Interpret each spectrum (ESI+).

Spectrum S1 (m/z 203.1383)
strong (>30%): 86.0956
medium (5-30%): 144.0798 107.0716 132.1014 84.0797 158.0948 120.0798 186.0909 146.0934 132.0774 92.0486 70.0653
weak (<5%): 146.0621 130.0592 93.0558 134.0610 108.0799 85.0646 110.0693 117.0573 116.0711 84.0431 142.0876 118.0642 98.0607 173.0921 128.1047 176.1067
Likely formula C9H18N2O3 ([M+H]+, ion C9H19N2O3+). Class: Carboxylic acids and derivatives. (p = 0.80). RT 27 s.
Annotated peaks: m/z 70.0653 C4H8N+; m/z 84.0797 C5H10N+; m/z 85.0646 C5H9O+; m/z 86.0956 C5H12N+; m/z 92.0486 C6H6N+; m/z 107.0716 C7H9N+•; m/z 108.0799 C7H10N+; m/z 132.1014 C6H14NO2+
Candidates for C9H18N2O3 [M+H]+, with the chance of each: Ala-Ile, CCC(C)C(NC(=O)C(C)N)C(=O)O 11%; 2-(3-aminopropanoylamino)-3-methylpentanoic acid, CCC(C)C(NC(=O)CCN)C(=O)O 5%; Leu-ala, CC(C)CC(N)C(=O)NC(C)C(=O)O 4%; other 80%

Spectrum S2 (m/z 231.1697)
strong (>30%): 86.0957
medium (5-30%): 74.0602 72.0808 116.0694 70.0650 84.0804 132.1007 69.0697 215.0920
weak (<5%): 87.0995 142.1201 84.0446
[M+H]+ of C11H22N2O3; a weak lead is H-Ile-Val-OH, CCC(C)C(N)C(=O)NC(C(=O)O)C(C)C or something close to it. Class: Carboxylic acids and derivatives. (p = 0.57). RT 39 s.
Annotated peaks: m/z 69.0697 C5H9+; m/z 70.0650 C4H8N+; m/z 72.0808 C4H10N+; m/z 74.0602 C3H8NO+; m/z 84.0804 C5H10N+; m/z 86.0957 C5H12N+; m/z 116.0694 C5H10NO2+; m/z 132.1007 C6H14NO2+
Candidates for C11H22N2O3 [M+H]+, with the chance of each: H-Ile-Val-OH, CCC(C)C(N)C(=O)NC(C(=O)O)C(C)C 11%; Leucylvaline, CC(C)CC(N)C(=O)NC(C(=O)O)C(C)C 9%; other 80%

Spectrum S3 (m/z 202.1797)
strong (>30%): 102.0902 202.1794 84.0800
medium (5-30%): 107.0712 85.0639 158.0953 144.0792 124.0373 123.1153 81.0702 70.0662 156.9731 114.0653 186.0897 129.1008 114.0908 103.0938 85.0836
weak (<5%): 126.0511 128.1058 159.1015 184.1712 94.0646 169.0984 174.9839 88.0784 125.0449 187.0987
[M+H]+ of C11H23NO2; a weak lead is 4-Hydroxy-1-(2-hydroxyethyl)-2,2,6,6-tetramethylpiperidine, CC1(C)CC(O)CC(C)(C)N1CCO or something close to it. (p = 0.51). RT 18 s.
Annotated peaks: m/z 81.0702 C6H9+; m/z 84.0800 C5H10N+; m/z 85.0639 C5H9O+; m/z 102.0902 C5H12NO+; m/z 114.0908 C6H12NO+; m/z 123.1153 C9H15+; m/z 128.1058 C7H14NO+; m/z 202.1794 precursor
Candidates for C11H23NO2 [M+H]+, with the chance of each: 4-Hydroxy-1-(2-hydroxyethyl)-2,2,6,6-tetramethylpiperidine, CC1(C)CC(O)CC(C)(C)N1CCO 32%; 1-(1-hydroxyethyl)-2,2,6,6-tetramethylpiperidin-4-ol, CC(O)N1C(C)(C)CC(O)CC1(C)C 6%; other 62%

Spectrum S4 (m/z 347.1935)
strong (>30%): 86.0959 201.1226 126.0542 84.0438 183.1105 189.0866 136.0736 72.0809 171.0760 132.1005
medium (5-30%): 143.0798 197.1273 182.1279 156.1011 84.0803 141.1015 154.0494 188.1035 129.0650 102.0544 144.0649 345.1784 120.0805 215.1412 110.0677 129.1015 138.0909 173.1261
Ion formula probably C14H27N4O6+. (p = 0.59). RT 44 s.
Annotated peaks: m/z 72.0809 C4H10N+; m/z 84.0438 C4H6NO+; m/z 84.0803 C5H10N+; m/z 86.0959 C5H12N+; m/z 102.0544 C4H8NO2+; m/z 126.0542 C6H8NO2+; m/z 129.0650 C5H9N2O2+; m/z 129.1015 C6H13N2O+; m/z 132.1005 C6H14NO2+; m/z 138.0909 C8H12NO+; m/z 141.1015 C7H13N2O+; m/z 143.0798 C6H11N2O2+; m/z 144.0649 C6H10NO3+; m/z 154.0494 C7H8NO3+; m/z 156.1011 C8H14NO2+; m/z 171.0760 C7H11N2O3+; m/z 173.1261 C8H17N2O2+; m/z 182.1279 C9H16N3O+; m/z 183.1105 C9H15N2O2+; m/z 189.0866 C7H13N2O4+; m/z 197.1273 C10H17N2O2+; m/z 201.1226 C9H17N2O3+; m/z 215.1412 C13H17N3+•

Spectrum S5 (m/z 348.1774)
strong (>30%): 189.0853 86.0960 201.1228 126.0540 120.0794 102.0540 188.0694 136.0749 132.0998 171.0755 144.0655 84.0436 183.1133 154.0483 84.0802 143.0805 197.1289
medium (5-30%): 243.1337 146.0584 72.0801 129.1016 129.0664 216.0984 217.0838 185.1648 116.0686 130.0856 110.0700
Likely formula C14H25N3O7 ([M+H]+, ion C14H26N3O7+). (p = 0.92). RT 48 s.
Annotated peaks: m/z 72.0801 C4H10N+; m/z 84.0436 C4H6NO+; m/z 84.0802 C5H10N+; m/z 86.0960 C5H12N+; m/z 102.0540 C4H8NO2+; m/z 110.0700 C5H8N3+; m/z 116.0686 C5H10NO2+; m/z 126.0540 C6H8NO2+; m/z 129.1016 C6H13N2O+; m/z 130.0856 C6H12NO2+; m/z 132.0998 C6H14NO2+; m/z 136.0749 C8H10NO+; m/z 143.0805 C6H11N2O2+; m/z 144.0655 C6H10NO3+; m/z 146.0584 C9H8NO+; m/z 154.0483 C7H8NO3+; m/z 171.0755 C7H11N2O3+; m/z 185.1648 C10H21N2O+; m/z 188.0694 C11H10NO2+; m/z 189.0853 C7H13N2O4+; m/z 201.1228 C9H17N2O3+; m/z 217.0838 C13H13O3+; m/z 243.1337 C11H19N2O4+
Candidates for C14H25N3O7 [M+H]+, with the chance of each: Ser-Glu-Ile, CCC(C)C(NC(=O)C(CCC(=O)O)NC(=O)C(N)CO)C(=O)O 15%; Ser-Glu-Leu, CC(C)CC(NC(=O)C(CCC(=O)O)NC(=O)C(N)CO)C(=O)O 7%; other 78%

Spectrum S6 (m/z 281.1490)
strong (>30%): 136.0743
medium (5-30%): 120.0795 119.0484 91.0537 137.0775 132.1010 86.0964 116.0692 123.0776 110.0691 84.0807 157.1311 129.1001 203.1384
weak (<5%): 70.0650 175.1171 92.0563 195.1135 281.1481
[M+H]+ of C14H20N2O4; a weak lead is Tyrosyl-Valine, CC(C)C(NC(=O)C(N)Cc1ccc(O)cc1)C(=O)O or something close to it. Class: Carboxylic acids and derivatives. (p = 0.52). RT 35 s.
Annotated peaks: m/z 70.0650 C4H8N+; m/z 84.0807 C5H10N+; m/z 86.0964 C5H12N+; m/z 91.0537 C7H7+; m/z 116.0692 C5H10NO2+; m/z 119.0484 C8H7O+; m/z 129.1001 C6H13N2O+; m/z 132.1010 C6H14NO2+; m/z 136.0743 C8H10NO+; m/z 281.1481 precursor
Candidates for C14H20N2O4 [M+H]+, with the chance of each: Tyrosyl-Valine, CC(C)C(NC(=O)C(N)Cc1ccc(O)cc1)C(=O)O 52%; Val-Tyr, CC(C)C(N)C(=O)NC(Cc1ccc(O)cc1)C(=O)O 4%; other 44%

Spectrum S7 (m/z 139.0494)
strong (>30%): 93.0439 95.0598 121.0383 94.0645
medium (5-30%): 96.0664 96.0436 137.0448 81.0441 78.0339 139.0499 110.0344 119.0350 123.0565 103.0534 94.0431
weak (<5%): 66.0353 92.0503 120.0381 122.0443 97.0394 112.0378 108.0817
[M+H]+ of C6H6N2O2, probably Urocanic acid, O=C(O)C=Cc1cnc[nH]1. Class: Azoles. (p = 0.79). RT 21 s.
Annotated peaks: m/z 78.0339 C5H4N+; m/z 81.0441 C4H5N2+; m/z 93.0439 C5H5N2+; m/z 95.0598 C5H7N2+; m/z 96.0436 C5H6NO+; m/z 97.0394 C4H5N2O+; m/z 121.0383 C6H5N2O+
Candidates for C6H6N2O2 [M+H]+, with the chance of each: Urocanic acid, O=C(O)C=Cc1cnc[nH]1 79%; 2-(1H-pyrimidin-6-ylidene)acetic acid, O=C(O)C=C1C=CN=CN1 6%; other 15%

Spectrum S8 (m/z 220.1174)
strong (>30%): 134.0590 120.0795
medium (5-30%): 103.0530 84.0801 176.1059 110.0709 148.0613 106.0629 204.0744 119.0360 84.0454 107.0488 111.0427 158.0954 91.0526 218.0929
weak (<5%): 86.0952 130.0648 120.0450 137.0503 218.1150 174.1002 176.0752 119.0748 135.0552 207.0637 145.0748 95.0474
[M+H]+ of C9H17NO5; best candidate, uncertain: pantothenic acid, CC(C)(CO)C(O)C(=O)NCCC(=O)O. This scan alone may not settle the call. (p = 0.52). RT 47 s.
Annotated peaks: m/z 84.0801 C5H10N+; m/z 86.0952 C5H12N+; m/z 91.0526 C7H7+; m/z 103.0530 C8H7+; m/z 107.0488 C7H7O+; m/z 111.0427 C6H7O2+; m/z 130.0648 C9H8N+; m/z 134.0590 C8H8NO+
Candidates for C9H17NO5 [M+H]+, with the chance of each: pantothenic acid, CC(C)(CO)C(O)C(=O)NCCC(=O)O 52%; other 48%

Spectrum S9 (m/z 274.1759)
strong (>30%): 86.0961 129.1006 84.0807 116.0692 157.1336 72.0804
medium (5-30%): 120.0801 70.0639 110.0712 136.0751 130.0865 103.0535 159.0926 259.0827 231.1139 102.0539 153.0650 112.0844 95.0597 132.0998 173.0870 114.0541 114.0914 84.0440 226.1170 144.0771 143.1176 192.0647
Ion formula probably C12H24N3O4+. Class: Carboxylic acids and derivatives. (p = 0.64). RT 39 s.
Annotated peaks: m/z 70.0639 C4H8N+; m/z 72.0804 C4H10N+; m/z 84.0440 C4H6NO+; m/z 84.0807 C5H10N+; m/z 86.0961 C5H12N+; m/z 95.0597 C5H7N2+; m/z 102.0539 C4H8NO2+; m/z 103.0535 C8H7+; m/z 110.0712 C5H8N3+; m/z 114.0541 C5H8NO2+; m/z 114.0914 C6H12NO+; m/z 116.0692 C5H10NO2+; m/z 129.1006 C6H13N2O+; m/z 130.0865 C6H12NO2+; m/z 132.0998 C6H14NO2+; m/z 136.0751 C8H10NO+; m/z 143.1176 C7H15N2O+; m/z 157.1336 C8H17N2O+; m/z 226.1170 C10H16N3O3+
Candidates for C12H23N3O4 [M+H]+, with the chance of each: Gly-Val-Val, CC(C)C(NC(=O)C(NC(=O)CN)C(C)C)C(=O)O 14%; Ala-Ile-Ala, CCC(C)C(NC(=O)C(C)N)C(=O)NC(C)C(=O)O 6%; CCC(C)C(NC(=O)C(C)(C)NC(=O)CN)C(=O)O (in silico) 3%; other 77%

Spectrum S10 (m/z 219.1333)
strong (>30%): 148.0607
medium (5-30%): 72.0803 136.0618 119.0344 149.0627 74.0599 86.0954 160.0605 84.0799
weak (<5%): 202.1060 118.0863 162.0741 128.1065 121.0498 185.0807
Ion formula probably C9H19N2O4+. This scan alone may not settle the call. RT 25 s.

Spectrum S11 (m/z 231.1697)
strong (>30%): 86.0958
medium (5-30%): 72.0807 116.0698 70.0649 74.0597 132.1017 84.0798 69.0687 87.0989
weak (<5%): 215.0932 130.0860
[M+H]+ of C11H22N2O3; a weak lead is H-Ile-Val-OH, CCC(C)C(N)C(=O)NC(C(=O)O)C(C)C or something close to it. Class: Carboxylic acids and derivatives. (p = 0.58). RT 41 s.
Annotated peaks: m/z 69.0687 C5H9+; m/z 70.0649 C4H8N+; m/z 72.0807 C4H10N+; m/z 74.0597 C3H8NO+; m/z 84.0798 C5H10N+; m/z 86.0958 C5H12N+; m/z 116.0698 C5H10NO2+; m/z 132.1017 C6H14NO2+
Candidates for C11H22N2O3 [M+H]+, with the chance of each: H-Ile-Val-OH, CCC(C)C(N)C(=O)NC(C(=O)O)C(C)C 11%; Leucylvaline, CC(C)CC(N)C(=O)NC(C(=O)O)C(C)C 9%; other 80%

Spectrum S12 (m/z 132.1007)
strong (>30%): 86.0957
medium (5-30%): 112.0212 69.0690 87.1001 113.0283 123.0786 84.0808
Likely formula C6H13NO2 ([M+H]+, ion C6H14NO2+). Class: Carboxylic acids and derivatives. (p = 0.73). RT 24 s.
Annotated peaks: m/z 69.0690 C5H9+; m/z 84.0808 C5H10N+; m/z 86.0957 C5H12N+
Candidates for C6H13NO2 [M+H]+, with the chance of each: Isoleucine, CCC(C)C(N)C(=O)O 18%; Leucine, CC(C)CC(N)C(=O)O 8%; Norleucine, CCCCC(N)C(=O)O 5%; other 69%

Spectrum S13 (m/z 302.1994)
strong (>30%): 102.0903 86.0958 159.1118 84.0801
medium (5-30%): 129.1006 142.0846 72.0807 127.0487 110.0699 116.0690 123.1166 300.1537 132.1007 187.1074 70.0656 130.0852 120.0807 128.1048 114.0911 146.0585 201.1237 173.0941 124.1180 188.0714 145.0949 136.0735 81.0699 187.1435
By mass alone: 123.1166 C9H15+, 114.0911 C6H12NO+, 110.0699 C5H8N3+, 86.0958 C5H12N+, 84.0801 C5H10N+, 81.0699 C6H9+, 72.0807 C4H10N+, 70.0656 C4H8N+. Ranked ion formulas (unconfirmed): C14H29N3O2P+ (89% of fragment height). RT 46 s.

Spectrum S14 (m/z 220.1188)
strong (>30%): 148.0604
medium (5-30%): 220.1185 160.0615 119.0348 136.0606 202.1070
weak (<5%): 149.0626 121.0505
[M+H]+ of C10H13N5O; best candidate, uncertain: Zeatin, CC(=CCNc1nc[nH]c2ncnc1-2)CO. Class: Imidazopyrimidines. (p = 0.57). RT 19 s.
Annotated peaks: m/z 119.0348 C5H3N4+; m/z 136.0606 C5H6N5+; m/z 148.0604 C6H6N5+; m/z 160.0615 C7H6N5+; m/z 202.1070 C10H12N5+; m/z 220.1185 precursor
Candidates for C10H13N5O [M+H]+, with the chance of each: Zeatin, CC(=CCNc1nc[nH]c2ncnc1-2)CO 57%; 3-ethyl-1-(7H-purin-6-yl)azetidin-3-ol, CCC1(O)CN(c2ncnc3nc[nH]c23)C1 9%; other 34%

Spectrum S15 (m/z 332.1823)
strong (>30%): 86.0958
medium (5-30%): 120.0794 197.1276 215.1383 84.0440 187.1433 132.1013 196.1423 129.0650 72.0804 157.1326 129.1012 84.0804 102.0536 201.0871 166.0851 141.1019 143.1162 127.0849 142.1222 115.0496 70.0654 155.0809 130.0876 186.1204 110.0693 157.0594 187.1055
Ion formula probably C14H26N3O6+. (p = 0.55). RT 38 s.
Annotated peaks: m/z 70.0654 C4H8N+; m/z 72.0804 C4H10N+; m/z 84.0440 C4H6NO+; m/z 84.0804 C5H10N+; m/z 86.0958 C5H12N+; m/z 102.0536 C4H8NO2+; m/z 110.0693 C5H8N3+; m/z 115.0496 C4H7N2O2+; m/z 127.0849 C6H11N2O+; m/z 129.0650 C5H9N2O2+; m/z 129.1012 C6H13N2O+; m/z 132.1013 C6H14NO2+; m/z 141.1019 C7H13N2O+; m/z 142.1222 C8H16NO+; m/z 143.1162 C7H15N2O+; m/z 155.0809 C7H11N2O2+; m/z 157.0594 C6H9N2O3+; m/z 157.1326 C8H17N2O+; m/z 166.0851 C9H12NO2+; m/z 187.1055 C8H15N2O3+; m/z 187.1433 C9H19N2O2+; m/z 196.1423 C10H18N3O+; m/z 197.1276 C10H17N2O2+; m/z 201.0871 C8H13N2O4+; m/z 215.1383 C10H19N2O3+

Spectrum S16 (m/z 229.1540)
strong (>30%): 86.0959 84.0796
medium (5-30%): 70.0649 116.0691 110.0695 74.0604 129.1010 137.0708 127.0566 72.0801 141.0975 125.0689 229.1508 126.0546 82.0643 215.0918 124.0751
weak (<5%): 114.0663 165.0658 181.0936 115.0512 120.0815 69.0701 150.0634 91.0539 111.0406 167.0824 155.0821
Likely formula C11H20N2O3 ([M+H]+, ion C11H21N2O3+). Class: Carboxylic acids and derivatives. (p = 0.81). RT 32 s.
Annotated peaks: m/z 69.0701 C5H9+; m/z 70.0649 C4H8N+; m/z 72.0801 C4H10N+; m/z 74.0604 C3H8NO+; m/z 82.0643 C5H8N+; m/z 84.0796 C5H10N+; m/z 86.0959 C5H12N+; m/z 116.0691 C5H10NO2+; m/z 124.0751 C7H10NO+; m/z 125.0689 C6H9N2O+; m/z 126.0546 C6H8NO2+; m/z 129.1010 C6H13N2O+; m/z 229.1508 precursor

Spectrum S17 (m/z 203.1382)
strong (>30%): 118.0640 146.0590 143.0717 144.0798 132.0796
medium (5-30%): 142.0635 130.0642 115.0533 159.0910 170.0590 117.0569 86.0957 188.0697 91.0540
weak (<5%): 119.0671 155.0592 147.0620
[M+H]+ of C9H18N2O3; a weak lead is Ala-Leu, CC(C)CC(NC(=O)C(C)N)C(=O)O or something close to it. RT 40 s.

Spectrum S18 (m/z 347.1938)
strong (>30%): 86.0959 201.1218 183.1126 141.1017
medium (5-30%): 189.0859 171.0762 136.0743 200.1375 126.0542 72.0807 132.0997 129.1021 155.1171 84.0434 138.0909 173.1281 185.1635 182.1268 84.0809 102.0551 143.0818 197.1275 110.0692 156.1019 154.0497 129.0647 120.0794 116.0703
Ion formula probably C14H27N4O6+. This spectrum alone may not be enough to confirm it. (p = 0.54). RT 39 s.
Annotated peaks: m/z 72.0807 C4H10N+; m/z 84.0434 C4H6NO+; m/z 84.0809 C5H10N+; m/z 86.0959 C5H12N+; m/z 102.0551 C4H8NO2+; m/z 116.0703 C5H10NO2+; m/z 126.0542 C6H8NO2+; m/z 129.0647 C5H9N2O2+; m/z 129.1021 C6H13N2O+; m/z 136.0743 C8H10NO+; m/z 138.0909 C8H12NO+; m/z 141.1017 C7H13N2O+; m/z 154.0497 C7H8NO3+; m/z 155.1171 C8H15N2O+; m/z 156.1019 C8H14NO2+; m/z 171.0762 C7H11N2O3+; m/z 173.1281 C8H17N2O2+; m/z 182.1268 C9H16N3O+; m/z 183.1126 C9H15N2O2+; m/z 185.1635 C10H21N2O+; m/z 189.0859 C7H13N2O4+; m/z 197.1275 C10H17N2O2+; m/z 200.1375 C9H18N3O2+; m/z 201.1218 C9H17N2O3+

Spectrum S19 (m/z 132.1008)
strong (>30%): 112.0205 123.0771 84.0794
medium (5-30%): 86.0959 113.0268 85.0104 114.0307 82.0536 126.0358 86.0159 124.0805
Likely formula C6H13NO2 ([M+H]+, ion C6H14NO2+). Some main peaks are unassigned, so the spectrum may be mixed. RT 18 s.

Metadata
Source: Homo sapiens
Instrument: maXis
Method: positive polarity, maXis Q-TOF
Material: homogenized human fecal material
Data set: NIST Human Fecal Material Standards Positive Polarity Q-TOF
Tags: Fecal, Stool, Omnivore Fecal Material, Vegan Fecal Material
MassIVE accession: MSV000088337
